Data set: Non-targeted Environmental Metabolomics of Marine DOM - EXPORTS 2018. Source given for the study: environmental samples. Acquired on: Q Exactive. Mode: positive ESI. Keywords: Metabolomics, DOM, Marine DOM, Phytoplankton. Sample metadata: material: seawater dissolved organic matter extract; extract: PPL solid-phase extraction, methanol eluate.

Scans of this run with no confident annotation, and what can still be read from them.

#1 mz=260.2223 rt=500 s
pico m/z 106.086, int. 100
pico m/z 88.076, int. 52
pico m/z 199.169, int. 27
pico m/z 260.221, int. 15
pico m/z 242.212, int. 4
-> Likely N,N-bis(2-hydroxyethyl)decanamide, CCCCCCCCCC(=O)N(CCO)CCO (C14H29NO3, [M+H]+). (p = 0.77).
Peaks:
  m/z 260.221 precursor
  m/z 242.212 C14H28NO2+ loss of H2O
  m/z 199.169 C12H23O2+ loss of C2H7NO
  m/z 106.086 C4H12NO2+ loss of C10H18O
  m/z 88.076 C4H10NO+ loss of C10H20O2
Structure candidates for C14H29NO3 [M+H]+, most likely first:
  0.77 N,N-bis(2-hydroxyethyl)decanamide, CCCCCCCCCC(=O)N(CCO)CCO
  0.23 other

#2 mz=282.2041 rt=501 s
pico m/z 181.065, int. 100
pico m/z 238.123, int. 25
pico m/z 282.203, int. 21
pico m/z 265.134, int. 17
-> The ion is C14H29NNaO3+. Another ion of the same compound would help confirm this. Some main peaks are unassigned, so the spectrum may be mixed.

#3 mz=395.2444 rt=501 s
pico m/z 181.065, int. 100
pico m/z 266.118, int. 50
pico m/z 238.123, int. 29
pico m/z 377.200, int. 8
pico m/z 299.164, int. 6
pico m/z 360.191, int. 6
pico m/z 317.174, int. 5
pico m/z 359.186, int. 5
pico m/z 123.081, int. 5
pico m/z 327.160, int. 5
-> Ion formula probably C23H31N4O2+. (p = 0.53).
Peaks:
  m/z 266.118 C17H16NO2+ loss of C6H15N3
  m/z 238.123 C16H16NO+ loss of C7H15N3O
  m/z 181.065 C13H9O+
  m/z 123.081 C8H11O+

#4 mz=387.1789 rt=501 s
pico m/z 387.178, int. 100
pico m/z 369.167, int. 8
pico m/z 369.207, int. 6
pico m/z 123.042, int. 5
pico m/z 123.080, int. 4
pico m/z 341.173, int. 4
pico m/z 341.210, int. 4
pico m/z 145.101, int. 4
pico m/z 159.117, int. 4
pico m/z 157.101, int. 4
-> Ion formula probably C20H28NaO6+. This scan alone may not settle the call. (p = 0.77).
Peaks:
  m/z 387.178 precursor
  m/z 369.167 C20H26NaO5+ loss of H2O
  m/z 341.173 C19H26NaO4+ loss of CH2O2
  m/z 159.117 C12H15+
  m/z 157.101 C12H13+
  m/z 145.101 C11H13+
  m/z 123.080 C8H11O+
  m/z 123.042 C5H8NaO2+

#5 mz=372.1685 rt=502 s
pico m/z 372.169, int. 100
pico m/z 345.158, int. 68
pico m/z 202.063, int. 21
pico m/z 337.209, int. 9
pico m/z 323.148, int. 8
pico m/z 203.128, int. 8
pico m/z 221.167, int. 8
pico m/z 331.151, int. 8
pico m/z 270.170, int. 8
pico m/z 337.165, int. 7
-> Ion C21H23N3NaO2+, likely [M+Na]+ of C21H23N3O2; structure open. Another ion of the same compound would help confirm this. (p = 0.89).
Peaks:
  m/z 372.169 precursor
  m/z 345.158 C20H22N2NaO2+ loss of HCN
  m/z 202.063 C13H9NNa+ loss of C8H14N2O2

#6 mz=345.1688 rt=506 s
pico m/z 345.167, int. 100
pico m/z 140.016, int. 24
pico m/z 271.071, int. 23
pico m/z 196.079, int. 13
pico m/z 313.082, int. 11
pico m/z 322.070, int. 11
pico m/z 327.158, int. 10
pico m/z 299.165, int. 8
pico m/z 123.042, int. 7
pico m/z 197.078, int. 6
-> Losses from the precursor: H2O to 327.158, CH2O2 to 299.165.

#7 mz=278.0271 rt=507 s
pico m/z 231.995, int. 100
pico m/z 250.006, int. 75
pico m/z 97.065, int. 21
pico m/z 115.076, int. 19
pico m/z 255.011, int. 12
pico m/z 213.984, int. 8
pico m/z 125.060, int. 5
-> Unassigned.

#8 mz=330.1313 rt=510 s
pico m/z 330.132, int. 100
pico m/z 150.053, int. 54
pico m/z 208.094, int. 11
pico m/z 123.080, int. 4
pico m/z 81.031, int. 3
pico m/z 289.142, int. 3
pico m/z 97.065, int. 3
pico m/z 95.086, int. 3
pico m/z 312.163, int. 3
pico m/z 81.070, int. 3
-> Ion C16H21NNaO5+, likely [M+Na]+ of C16H21NO5; structure open. Class: Carboxylic acids and derivatives. Another ion of the same compound would help confirm this. (p = 0.84).
Peaks:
  m/z 330.132 precursor
  m/z 208.094 C9H15NNaO3+ loss of C7H6O2
  m/z 150.053 C6H9NNaO2+ loss of C10H12O3
  m/z 123.080 C8H11O+
  m/z 97.065 C6H9O+
  m/z 95.086 C7H11+
  m/z 81.070 C6H9+
  m/z 81.031 C3H6NaO+

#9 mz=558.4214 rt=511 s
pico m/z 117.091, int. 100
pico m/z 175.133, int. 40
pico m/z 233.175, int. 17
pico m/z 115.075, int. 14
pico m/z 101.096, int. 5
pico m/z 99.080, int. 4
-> [M+NH4]+ of C27H56O10; best candidate, uncertain: PPG (9), CC(O)COC(C)COC(C)COC(C)COC(C)COC(C)COC(C)COC(C)COC(C)CO. (p = 0.67).
Peaks:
  m/z 233.175 C12H25O4+
  m/z 175.133 C9H19O3+
  m/z 117.091 C6H13O2+
  m/z 115.075 C6H11O2+
  m/z 101.096 C6H13O+
  m/z 99.080 C6H11O+
Structure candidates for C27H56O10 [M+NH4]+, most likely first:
  0.67 PPG (9), CC(O)COC(C)COC(C)COC(C)COC(C)COC(C)COC(C)COC(C)COC(C)CO
  0.33 other

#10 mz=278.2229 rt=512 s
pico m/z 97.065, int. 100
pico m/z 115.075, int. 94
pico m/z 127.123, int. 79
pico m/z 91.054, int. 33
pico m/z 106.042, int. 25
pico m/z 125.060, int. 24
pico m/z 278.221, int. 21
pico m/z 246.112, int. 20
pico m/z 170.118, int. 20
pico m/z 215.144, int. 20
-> Fragments with one fitting formula: 127.123 C7H15N2+, 97.065 C6H9O+, 91.054 C7H7+. Commonly read as 91.054 (benzyl or tropylium), though other structures fit.

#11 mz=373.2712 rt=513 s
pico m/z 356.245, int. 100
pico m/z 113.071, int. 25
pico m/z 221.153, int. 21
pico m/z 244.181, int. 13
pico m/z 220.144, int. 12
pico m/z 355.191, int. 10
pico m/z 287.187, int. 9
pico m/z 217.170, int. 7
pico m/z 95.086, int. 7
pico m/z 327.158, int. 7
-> Losses from the precursor: NH3 to 356.245. Tentative formulas, best first: C20H33N6O+ (score 0.72, explains 80%). If right, neutral C20H32N6O, [M+H]+. Under C20H33N6O+: peaks explained: 356.245 C20H30N5O+, 287.187 C16H23N4O+, 244.181 C15H22N3+, 220.144 C12H18N3O+, 217.170 C14H21N2+, 113.071 C5H9N2O+, 95.086 C7H11+.

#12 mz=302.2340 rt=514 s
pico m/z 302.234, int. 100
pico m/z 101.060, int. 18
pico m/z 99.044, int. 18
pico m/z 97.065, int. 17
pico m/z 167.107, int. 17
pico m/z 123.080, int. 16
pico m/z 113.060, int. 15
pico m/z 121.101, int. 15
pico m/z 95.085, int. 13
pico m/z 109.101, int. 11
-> Fragments with one fitting formula: 113.060 C6H9O2+, 109.101 C8H13+, 101.060 C5H9O2+, 99.044 C5H7O2+, 97.065 C6H9O+, 95.085 C7H11+.

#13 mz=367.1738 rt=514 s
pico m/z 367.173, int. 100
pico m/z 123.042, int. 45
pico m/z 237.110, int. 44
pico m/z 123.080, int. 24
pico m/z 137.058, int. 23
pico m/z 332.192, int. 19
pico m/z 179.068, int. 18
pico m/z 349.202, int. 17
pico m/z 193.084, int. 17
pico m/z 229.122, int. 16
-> Ion C17H28NaO7+, likely [M+Na]+ of C17H28O7; structure open. This scan alone may not settle the call. (p = 0.75).
Peaks:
  m/z 367.173 precursor
  m/z 237.110 C11H18NaO4+ loss of C6H10O3
  m/z 229.122 C15H17O2+ loss of C2H11NaO5
  m/z 193.084 C9H14NaO3+ loss of C8H14O4
  m/z 179.068 C8H12NaO3+ loss of C9H16O4
  m/z 137.058 C6H10NaO2+
  m/z 123.080 C8H11O+
  m/z 123.042 C5H8NaO2+

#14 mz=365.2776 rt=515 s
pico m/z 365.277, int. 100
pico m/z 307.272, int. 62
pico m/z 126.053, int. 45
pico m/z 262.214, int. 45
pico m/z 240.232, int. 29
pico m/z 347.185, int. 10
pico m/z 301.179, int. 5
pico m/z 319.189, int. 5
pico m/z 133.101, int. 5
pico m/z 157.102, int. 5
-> [M+Na]+ of C19H38N2O3; probably Lauramidopropyl betaine, CCCCCCCCCCCC(=O)NCCC[N+](C)(C)CC(=O)[O-] or a near isomer. Class: Carboxylic acids and derivatives. (p = 0.87).
Peaks:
  m/z 365.277 precursor
  m/z 307.272 C17H36N2NaO+ loss of C2H2O2
  m/z 262.214 C15H29NNaO+ loss of C4H9NO2
  m/z 240.232 C15H30NO+ loss of C4H8NNaO2
  m/z 157.102 C12H13+
  m/z 133.101 C10H13+
  m/z 126.053 C4H9NNaO2+
Structure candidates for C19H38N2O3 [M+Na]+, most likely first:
  0.87 Lauramidopropyl betaine, CCCCCCCCCCCC(=O)NCCC[N+](C)(C)CC(=O)[O-]
  0.13 other

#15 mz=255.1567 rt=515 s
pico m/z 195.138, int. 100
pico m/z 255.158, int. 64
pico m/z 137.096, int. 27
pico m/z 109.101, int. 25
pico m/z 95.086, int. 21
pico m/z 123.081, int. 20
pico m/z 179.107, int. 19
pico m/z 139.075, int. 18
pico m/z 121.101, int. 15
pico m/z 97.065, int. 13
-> Ion C12H24NaO4+, likely [M+Na]+ of C12H24O4; structure open. This scan alone may not settle the call. (p = 0.70).
Peaks:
  m/z 255.158 precursor
  m/z 195.138 C12H19O2+ loss of H5NaO2
  m/z 139.075 C8H11O2+ loss of C4H13NaO2
  m/z 137.096 C9H13O+ loss of C3H11NaO3
  m/z 123.081 C8H11O+ loss of C4H13NaO3
  m/z 121.101 C9H13+ loss of C3H11NaO4
  m/z 109.101 C8H13+ loss of C4H11NaO4
  m/z 97.065 C6H9O+ loss of C6H15NaO3
  m/z 95.086 C7H11+ loss of C5H13NaO4
